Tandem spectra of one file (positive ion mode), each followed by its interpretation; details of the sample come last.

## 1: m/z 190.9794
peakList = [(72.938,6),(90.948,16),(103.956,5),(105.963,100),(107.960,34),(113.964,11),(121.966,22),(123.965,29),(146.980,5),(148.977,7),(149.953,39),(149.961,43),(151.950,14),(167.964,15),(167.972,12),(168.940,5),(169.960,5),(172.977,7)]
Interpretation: Reads as inorganic or metal-containing ion. RT 5 s.

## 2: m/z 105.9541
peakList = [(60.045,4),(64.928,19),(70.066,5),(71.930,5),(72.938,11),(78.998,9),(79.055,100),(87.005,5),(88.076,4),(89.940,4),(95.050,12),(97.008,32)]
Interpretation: No confident match or formula. RT 12 s.

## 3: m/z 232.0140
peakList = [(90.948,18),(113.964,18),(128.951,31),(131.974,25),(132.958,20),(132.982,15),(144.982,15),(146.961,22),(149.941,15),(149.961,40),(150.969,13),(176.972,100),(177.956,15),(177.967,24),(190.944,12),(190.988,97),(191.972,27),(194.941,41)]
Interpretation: Unknown. RT 21 s.

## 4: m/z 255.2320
peakList = [(55.055,22,"C4H7+"),(57.071,48,"C4H9+"),(69.071,39,"C5H9+"),(71.086,28,"C5H11+"),(81.071,26,"C6H9+"),(83.086,33,"C6H11+"),(85.102,19,"C6H13+"),(89.060,45),(95.086,29,"C7H11+"),(97.102,36,"C7H13+"),(109.102,19,"C8H13+"),(132.958,22),(133.086,25),(183.912,21),(191.972,29),(213.923,100),(236.939,18),(239.149,29)]
Interpretation: The ion is C16H31O2+. RT 48 s.

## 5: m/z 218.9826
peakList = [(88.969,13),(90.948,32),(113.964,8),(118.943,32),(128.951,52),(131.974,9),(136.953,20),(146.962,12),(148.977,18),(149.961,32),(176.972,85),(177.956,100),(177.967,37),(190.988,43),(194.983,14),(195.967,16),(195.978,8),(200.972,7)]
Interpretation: Reads as inorganic or metal-containing ion. RT 91 s.

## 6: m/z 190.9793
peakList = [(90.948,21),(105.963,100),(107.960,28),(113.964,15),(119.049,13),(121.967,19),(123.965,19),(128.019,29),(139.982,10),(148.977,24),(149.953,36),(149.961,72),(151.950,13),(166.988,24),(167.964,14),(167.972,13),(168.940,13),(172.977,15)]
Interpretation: Reads as inorganic or metal-containing ion. RT 137 s.

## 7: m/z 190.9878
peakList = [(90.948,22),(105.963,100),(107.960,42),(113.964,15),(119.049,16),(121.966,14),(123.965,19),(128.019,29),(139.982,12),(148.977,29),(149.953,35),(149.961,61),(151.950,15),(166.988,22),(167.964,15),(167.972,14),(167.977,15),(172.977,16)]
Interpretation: Reads as inorganic or metal-containing ion. RT 140 s.

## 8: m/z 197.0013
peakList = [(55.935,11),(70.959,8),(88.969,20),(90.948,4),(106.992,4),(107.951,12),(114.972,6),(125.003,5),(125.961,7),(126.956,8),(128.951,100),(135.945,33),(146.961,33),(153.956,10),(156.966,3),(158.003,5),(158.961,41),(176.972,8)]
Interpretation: Reads as inorganic or metal-containing ion. RT 173 s.

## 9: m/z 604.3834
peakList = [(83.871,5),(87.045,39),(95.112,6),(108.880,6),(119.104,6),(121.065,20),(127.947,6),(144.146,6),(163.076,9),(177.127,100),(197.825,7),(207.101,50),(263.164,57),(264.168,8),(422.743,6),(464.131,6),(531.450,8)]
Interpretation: No annotation. RT 179 s.

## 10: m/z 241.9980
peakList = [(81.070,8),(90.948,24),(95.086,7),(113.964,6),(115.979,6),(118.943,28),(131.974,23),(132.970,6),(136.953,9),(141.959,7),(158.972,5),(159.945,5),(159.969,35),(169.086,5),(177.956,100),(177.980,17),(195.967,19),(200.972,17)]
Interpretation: Reads as inorganic or metal-containing ion. RT 202 s.

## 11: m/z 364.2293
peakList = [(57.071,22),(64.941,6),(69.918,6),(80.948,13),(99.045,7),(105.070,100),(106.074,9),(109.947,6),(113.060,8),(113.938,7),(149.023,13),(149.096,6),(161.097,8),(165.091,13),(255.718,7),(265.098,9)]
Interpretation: No confident match or formula. RT 217 s.

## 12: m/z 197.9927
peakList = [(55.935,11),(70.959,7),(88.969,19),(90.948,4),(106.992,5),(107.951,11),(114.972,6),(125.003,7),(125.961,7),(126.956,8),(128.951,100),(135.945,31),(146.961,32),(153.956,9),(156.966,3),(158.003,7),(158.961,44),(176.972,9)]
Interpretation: Reads as inorganic or metal-containing ion. RT 226 s.

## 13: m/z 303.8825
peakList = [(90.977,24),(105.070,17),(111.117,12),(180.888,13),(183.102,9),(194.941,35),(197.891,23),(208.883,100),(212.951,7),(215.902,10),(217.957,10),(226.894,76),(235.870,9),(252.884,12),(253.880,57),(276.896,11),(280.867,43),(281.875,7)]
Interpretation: Reads as inorganic or metal-containing ion. RT 226 s.

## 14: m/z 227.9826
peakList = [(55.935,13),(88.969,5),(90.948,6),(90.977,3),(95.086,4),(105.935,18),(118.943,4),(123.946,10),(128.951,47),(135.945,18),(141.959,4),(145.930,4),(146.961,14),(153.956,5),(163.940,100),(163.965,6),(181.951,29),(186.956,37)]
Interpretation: Reads as inorganic or metal-containing ion. RT 231 s.

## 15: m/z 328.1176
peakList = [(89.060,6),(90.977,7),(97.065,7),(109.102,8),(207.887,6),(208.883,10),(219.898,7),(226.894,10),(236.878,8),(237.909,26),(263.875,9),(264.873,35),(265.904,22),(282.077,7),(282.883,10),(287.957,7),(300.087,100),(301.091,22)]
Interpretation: Precursor loses C2H4 to 300.087. RT 233 s.

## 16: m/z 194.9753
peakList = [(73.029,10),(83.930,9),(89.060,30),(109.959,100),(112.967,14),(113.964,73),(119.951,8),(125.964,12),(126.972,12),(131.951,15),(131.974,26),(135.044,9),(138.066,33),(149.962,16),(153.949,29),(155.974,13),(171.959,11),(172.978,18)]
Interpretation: Reads as inorganic or metal-containing ion. RT 315 s.

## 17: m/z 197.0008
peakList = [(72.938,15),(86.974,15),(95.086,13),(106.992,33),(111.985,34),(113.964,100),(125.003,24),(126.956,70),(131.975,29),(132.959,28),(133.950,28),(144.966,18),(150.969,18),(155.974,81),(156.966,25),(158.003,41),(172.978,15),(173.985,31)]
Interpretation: Reads as inorganic or metal-containing ion. RT 322 s.

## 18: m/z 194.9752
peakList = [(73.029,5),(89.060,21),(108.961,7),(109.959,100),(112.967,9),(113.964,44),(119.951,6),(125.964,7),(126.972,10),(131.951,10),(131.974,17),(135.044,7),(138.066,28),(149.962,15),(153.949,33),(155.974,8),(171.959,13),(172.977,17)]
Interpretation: Reads as inorganic or metal-containing ion. RT 342 s.

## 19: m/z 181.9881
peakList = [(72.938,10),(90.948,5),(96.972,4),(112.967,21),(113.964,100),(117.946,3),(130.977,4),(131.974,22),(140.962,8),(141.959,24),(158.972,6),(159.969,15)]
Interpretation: Reads as inorganic or metal-containing ion. RT 343 s.

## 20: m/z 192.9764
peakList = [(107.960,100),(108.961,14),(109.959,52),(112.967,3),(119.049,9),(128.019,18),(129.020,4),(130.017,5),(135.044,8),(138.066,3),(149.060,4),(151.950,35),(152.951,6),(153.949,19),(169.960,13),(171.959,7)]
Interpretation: Reads as inorganic or metal-containing ion. RT 346 s.

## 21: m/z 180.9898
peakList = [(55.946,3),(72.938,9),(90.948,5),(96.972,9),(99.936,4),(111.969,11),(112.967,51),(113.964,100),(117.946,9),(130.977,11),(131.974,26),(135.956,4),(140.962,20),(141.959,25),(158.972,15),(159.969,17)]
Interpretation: Reads as inorganic or metal-containing ion. RT 354 s.

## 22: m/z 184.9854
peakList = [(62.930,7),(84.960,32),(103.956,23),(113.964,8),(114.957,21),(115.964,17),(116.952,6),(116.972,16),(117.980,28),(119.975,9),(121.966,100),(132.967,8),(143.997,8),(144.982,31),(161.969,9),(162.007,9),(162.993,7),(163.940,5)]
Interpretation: Reads as inorganic or metal-containing ion. RT 356 s.

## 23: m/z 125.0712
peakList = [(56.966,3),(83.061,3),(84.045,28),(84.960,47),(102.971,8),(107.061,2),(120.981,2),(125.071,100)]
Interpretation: Ion formula probably C6H9N2O+. RT 372 s.

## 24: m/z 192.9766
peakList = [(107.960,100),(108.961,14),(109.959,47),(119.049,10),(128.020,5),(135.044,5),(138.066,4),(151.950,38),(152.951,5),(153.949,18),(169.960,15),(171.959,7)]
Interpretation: Reads as inorganic or metal-containing ion. RT 397 s.

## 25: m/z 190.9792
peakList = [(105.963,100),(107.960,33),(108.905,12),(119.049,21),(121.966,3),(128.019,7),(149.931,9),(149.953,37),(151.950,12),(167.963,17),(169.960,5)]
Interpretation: Reads as inorganic or metal-containing ion. RT 410 s.

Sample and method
Mass spectrometer: Q Exactive
Study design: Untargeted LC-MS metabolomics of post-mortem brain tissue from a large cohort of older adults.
Run details: run type: standard; material: standard mix
Dataset: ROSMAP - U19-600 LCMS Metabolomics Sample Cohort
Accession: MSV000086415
